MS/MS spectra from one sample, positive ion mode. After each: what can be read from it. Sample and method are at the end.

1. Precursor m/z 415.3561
(415.3556, 100%) = precursor
(413.3411, 29%)
(187.1483, 5%) = C14H19+
(184.0733, 5%)
(173.1314, 5%) = C13H17+
(161.1315, 5%) = C12H17+
(159.1162, 9%) = C12H15+
(147.1166, 10%) = C11H15+
(145.1016, 11%) = C11H13+
(133.1009, 11%) = C10H13+
(121.1007, 10%) = C9H13+
(119.0846, 12%) = C9H11+
(107.0849, 13%) = C8H11+
(105.0694, 12%) = C8H9+
(95.0851, 18%) = C7H11+
(93.0694, 11%) = C7H9+
(81.0695, 15%) = C6H9+
Call: Composition C28H47O2+; not identified further. RT 17.9 min.

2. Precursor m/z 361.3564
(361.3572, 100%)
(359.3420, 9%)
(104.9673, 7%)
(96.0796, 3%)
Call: Tentative composition C24H45N2+. RT 16.8 min.

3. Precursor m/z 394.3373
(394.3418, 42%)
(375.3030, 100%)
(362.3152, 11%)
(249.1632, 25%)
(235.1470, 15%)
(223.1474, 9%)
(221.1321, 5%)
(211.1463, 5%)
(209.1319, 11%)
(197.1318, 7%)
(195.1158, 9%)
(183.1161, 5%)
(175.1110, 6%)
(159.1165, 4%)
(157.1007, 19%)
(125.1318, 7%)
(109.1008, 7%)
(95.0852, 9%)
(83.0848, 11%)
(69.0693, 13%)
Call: Low-mass fragments fit 157.1007 C12H13+, 125.1318 C9H17+, 109.1008 C8H13+, 95.0852 C7H11+, 83.0848 C6H11+, 69.0693 C5H9+. Formula: undetermined. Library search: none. RT 15.7 min.

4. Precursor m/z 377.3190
(377.3196, 100%) = precursor
(332.3303, 9%)
(304.2993, 6%)
(250.1711, 19%) = C19H22+•
(237.1639, 4%) = C18H21+
(235.1479, 11%) = C18H19+
(223.1472, 16%) = C17H19+
(211.1473, 9%) = C16H19+
(209.1319, 21%) = C16H17+
(197.1319, 9%) = C15H17+
(195.1164, 21%) = C15H15+
(183.1161, 10%) = C14H15+
(181.0995, 5%)
(171.1163, 4%) = C13H15+
(157.1009, 29%) = C12H13+
(155.0851, 4%) = C12H11+
(140.0698, 8%)
(137.0834, 3%)
(134.0958, 6%)
(122.0962, 5%)
(120.0808, 3%)
(108.0804, 4%)
(97.1008, 3%) = C7H13+
(94.0644, 7%)
(83.0850, 5%) = C6H11+
(69.0693, 2%) = C5H9+
Call: Tentative composition C28H41+. RT 16.1 min.
Chance of each structure: Cc1c2c(cc3c1CCC1(C)C3CCC1C(C)C=CC(C)C(C)C)CCC=C2 as [M+H]+: 21%; Cc1c2c(cc3c1CCC1(C)C(C(C)CCC(C)C(C)C)CC(O)C31O)CCCC2 as [M+H-2H2O]+: 4%; Cc1c2c(cc3c1C(O)CC1(C)C3CCC1C(C)CCC(C)C(C)C)CCC(O)C2 as [M+H-2H2O]+ (in silico): 3%; not listed: 72%

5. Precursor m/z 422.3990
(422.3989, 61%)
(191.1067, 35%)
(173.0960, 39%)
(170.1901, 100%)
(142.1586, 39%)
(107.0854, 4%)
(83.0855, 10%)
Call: Formula candidates: C27H52NO2+, score 0.77. If C27H52NO2+: main product ions: 170.1901 C11H24N+, 142.1586 C9H20N+, 107.0854 C8H11+, 83.0855 C6H11+. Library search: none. RT 17.7 min.

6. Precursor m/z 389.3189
(389.3197, 100%) = precursor
(291.2110, 2%) = C22H27+
(277.1945, 3%) = C21H25+
(263.1784, 3%) = C20H23+
(261.1644, 3%)
(250.1713, 21%) = C19H22+•
(237.1626, 4%) = C18H21+
(235.1478, 14%) = C18H19+
(223.1479, 21%) = C17H19+
(221.1326, 7%) = C17H17+
(211.1481, 8%) = C16H19+
(209.1318, 19%) = C16H17+
(197.1316, 9%) = C15H17+
(195.1164, 22%) = C15H15+
(183.1166, 11%) = C14H15+
(181.1007, 4%) = C14H13+
(179.0855, 2%) = C14H11+
(169.1002, 4%) = C13H13+
(157.1006, 24%) = C12H13+
(155.0851, 5%) = C12H11+
(137.1323, 2%) = C10H17+
(123.1166, 3%) = C9H15+
(109.1007, 7%) = C8H13+
(95.0850, 7%) = C7H11+
(81.0692, 6%) = C6H9+
(69.0693, 3%) = C5H9+
Call: Tentative composition C29H41+. May be an in-source fragment. RT 15.8 min.

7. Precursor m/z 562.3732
(562.3741, 16%) = precursor
(178.1085, 5%)
(132.1021, 29%) = C6H14NO2+
(105.1106, 7%)
(104.1070, 100%) = C5H14NO+
(86.0962, 6%) = C5H12N+
Call: [M+H]+ of C32H51NO7; a weak lead is LDGCC 22:6, CCC=CCC=CCC=CCC=CCC=CCC=CCCC(=O)OCC(O)COC(OCC[N+](C)(C)C)C(=O)[O-] or something close to it. RT 12.6 min.
Chance of each structure for C32H51NO7 [M+H]+: LDGCC 22:6, CCC=CCC=CCC=CCC=CCC=CCC=CCCC(=O)OCC(O)COC(OCC[N+](C)(C)C)C(=O)[O-]: 66%; CCC=CCC=CCC=CCC=CCC=CCC=CCCC(=O)OC(CO)COC(OCC[N+](C)(C)C)C(=O)[O-] (in silico): 3%; not listed: 31%

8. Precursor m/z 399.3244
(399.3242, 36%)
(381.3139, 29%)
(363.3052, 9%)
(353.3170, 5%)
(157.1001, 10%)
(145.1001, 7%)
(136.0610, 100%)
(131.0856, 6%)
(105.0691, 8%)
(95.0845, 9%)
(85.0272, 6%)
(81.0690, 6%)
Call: Tentative composition C27H43O2+. This spectrum alone may not be enough to confirm it. Much of the strong signal is not assigned to this ion. RT 15.4 min.

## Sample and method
Species: Orbicella faveolata
MS platform: impact II
Preparation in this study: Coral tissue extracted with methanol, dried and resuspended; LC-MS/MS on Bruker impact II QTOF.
Setting: ECA
Treatment: epoxy
Health: healthy (SCTLD absent)
Material: coral tissue extract
Time: Fall
Study: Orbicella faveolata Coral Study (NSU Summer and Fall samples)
